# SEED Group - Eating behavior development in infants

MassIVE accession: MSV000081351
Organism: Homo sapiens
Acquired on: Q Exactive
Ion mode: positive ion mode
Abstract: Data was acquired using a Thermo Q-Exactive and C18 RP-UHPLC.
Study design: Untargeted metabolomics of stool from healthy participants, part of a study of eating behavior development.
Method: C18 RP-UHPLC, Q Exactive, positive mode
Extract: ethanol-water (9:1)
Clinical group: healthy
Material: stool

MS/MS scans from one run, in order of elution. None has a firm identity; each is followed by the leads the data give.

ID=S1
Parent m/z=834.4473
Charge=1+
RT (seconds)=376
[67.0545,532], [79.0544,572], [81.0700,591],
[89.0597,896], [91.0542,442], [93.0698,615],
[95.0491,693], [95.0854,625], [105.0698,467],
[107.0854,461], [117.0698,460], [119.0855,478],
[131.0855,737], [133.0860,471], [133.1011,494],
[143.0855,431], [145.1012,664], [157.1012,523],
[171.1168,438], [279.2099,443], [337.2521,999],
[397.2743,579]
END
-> Peaks explained: 337.2521 C24H33O+, 89.0597 C4H9O2+. Best ion formula, uncertain: C40H68NO17+. (p = 0.63)

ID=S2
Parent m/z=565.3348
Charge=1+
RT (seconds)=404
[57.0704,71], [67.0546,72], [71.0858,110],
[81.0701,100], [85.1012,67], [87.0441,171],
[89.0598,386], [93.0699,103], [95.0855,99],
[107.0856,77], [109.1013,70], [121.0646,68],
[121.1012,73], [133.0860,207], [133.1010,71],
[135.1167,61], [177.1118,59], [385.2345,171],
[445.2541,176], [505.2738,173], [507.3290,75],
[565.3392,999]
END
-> Fragments with one fitting formula: 89.0598 C4H9O2+, 87.0441 C4H7O2+, 71.0858 C5H11+. Commonly read as 89.0598 (polyethylene glycol unit), though other structures fit.

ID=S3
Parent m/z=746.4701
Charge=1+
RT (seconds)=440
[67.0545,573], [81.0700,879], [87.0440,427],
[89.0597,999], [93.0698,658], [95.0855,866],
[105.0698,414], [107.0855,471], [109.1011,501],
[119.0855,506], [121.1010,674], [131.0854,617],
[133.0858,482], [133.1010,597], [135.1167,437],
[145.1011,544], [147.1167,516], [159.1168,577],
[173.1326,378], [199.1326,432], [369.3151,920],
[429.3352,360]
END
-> Fragments with one fitting formula: 95.0855 C7H11+, 89.0597 C4H9O2+, 81.0700 C6H9+. Commonly read as 89.0597 (polyethylene glycol unit), though other structures fit. Ranked ion formulas (unconfirmed): C38H68NO13+ (100% of fragment height).

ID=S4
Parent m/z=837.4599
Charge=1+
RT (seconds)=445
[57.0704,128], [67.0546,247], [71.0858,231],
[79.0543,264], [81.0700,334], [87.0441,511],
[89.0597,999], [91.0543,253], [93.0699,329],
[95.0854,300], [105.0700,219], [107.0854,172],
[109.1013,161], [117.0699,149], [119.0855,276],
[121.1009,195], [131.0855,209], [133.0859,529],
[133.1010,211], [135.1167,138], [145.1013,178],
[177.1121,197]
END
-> Fragments with one fitting formula: 89.0597 C4H9O2+, 87.0441 C4H7O2+, 81.0700 C6H9+. Commonly read as 89.0597 (polyethylene glycol unit), though other structures fit. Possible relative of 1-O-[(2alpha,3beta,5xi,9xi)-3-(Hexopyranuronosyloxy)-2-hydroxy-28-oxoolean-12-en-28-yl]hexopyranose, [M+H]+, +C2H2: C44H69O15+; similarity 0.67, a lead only.

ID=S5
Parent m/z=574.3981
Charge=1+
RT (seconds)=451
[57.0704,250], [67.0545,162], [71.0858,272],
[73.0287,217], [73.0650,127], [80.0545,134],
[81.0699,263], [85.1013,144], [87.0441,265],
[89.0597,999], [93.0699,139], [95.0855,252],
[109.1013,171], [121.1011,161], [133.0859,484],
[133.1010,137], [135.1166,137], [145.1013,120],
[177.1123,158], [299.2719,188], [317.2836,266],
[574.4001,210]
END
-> Fragments with one fitting formula: 89.0597 C4H9O2+, 87.0441 C4H7O2+, 71.0858 C5H11+. Commonly read as 89.0597 (polyethylene glycol unit), though other structures fit.

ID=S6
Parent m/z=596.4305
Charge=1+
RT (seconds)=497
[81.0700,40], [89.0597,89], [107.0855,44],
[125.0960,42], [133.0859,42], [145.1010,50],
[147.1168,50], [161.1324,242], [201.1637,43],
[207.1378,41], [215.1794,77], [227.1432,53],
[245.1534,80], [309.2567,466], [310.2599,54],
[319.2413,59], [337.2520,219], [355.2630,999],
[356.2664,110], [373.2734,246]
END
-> Fragment formulas: 373.2734 C24H37O3+, 355.2630 C24H35O2+, 337.2520 C24H33O+, 309.2567 C23H33+, 245.1534 C16H21O2+, 161.1324 C12H17+. Likely formula C37H54O5 ([M+NH4]+, ion C37H58NO5+). (p = 0.82).
Possible structures for C37H54O5 [M+NH4]+ (probability): CC(C)Cc1ccc(C(C)C(=O)OC2CCC3(C)C(CCC4C3CC(=O)C3(C)C(C(C)CCC(=O)O)CCC43)C2)cc1 (in silico) (0.18) | none of these (0.82)

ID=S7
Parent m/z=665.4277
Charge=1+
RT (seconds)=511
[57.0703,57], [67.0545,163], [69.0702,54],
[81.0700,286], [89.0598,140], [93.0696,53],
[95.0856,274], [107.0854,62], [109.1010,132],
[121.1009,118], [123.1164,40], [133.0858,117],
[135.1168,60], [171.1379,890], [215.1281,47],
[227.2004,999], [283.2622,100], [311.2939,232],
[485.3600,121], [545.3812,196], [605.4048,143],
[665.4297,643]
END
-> Neutral losses: C2H4O2 to 605.4048. Fragments with one fitting formula: 95.0856 C7H11+, 81.0700 C6H9+, 67.0545 C5H7+. Ranked ion formulas (unconfirmed): C37H61O10+ (100% of fragment height).

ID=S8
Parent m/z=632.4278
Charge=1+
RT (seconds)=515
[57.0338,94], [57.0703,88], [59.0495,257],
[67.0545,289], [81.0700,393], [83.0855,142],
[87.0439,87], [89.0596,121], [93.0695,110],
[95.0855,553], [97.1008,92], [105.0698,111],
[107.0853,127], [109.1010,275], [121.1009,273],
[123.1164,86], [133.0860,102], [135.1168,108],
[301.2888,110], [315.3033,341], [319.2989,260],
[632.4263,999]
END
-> Ranked ion formulas (unconfirmed): C33H63NO8P+ (100% of fragment height). If right, neutral C33H62NO8P, [M+H]+. Under C33H63NO8P+: fragment formulas: 315.3033 C23H39+, 121.1009 C9H13+, 109.1010 C8H13+, 95.0855 C7H11+, 81.0700 C6H9+, 67.0545 C5H7+.

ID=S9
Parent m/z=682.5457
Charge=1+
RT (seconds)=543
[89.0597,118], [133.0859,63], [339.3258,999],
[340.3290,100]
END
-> Likely formula C36H72O10 ([M+NH4]+, ion C36H76NO10+). (p = 0.85).
Possible structures for C36H72O10 [M+NH4]+ (probability): CCCCCCCCCCCCCCCCCCCC(=O)OCCOCCOCCOCCOCCOCCOCCOCCO (in silico) (0.18) | CCCCCCCCC=CCCCCCCCCOCCOCCOCCOCCOCCOCCOCCOCCOCCO (0.05) | none of these (0.77)

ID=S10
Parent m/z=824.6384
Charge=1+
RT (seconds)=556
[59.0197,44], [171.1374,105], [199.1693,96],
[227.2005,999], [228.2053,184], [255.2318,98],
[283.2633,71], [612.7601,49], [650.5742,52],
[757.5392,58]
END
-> Likely formula C44H86O12 ([M+NH4]+, ion C44H90NO12+). (p = 0.77).
Possible structures for C44H86O12 [M+NH4]+ (probability): CCCCCCCCCCCCCC(=O)OCCOCCOCCOCCOCCOCCOCCOCCOCCOC(=O)CCCCCCCCCCC (in silico) (0.19) | none of these (0.81)
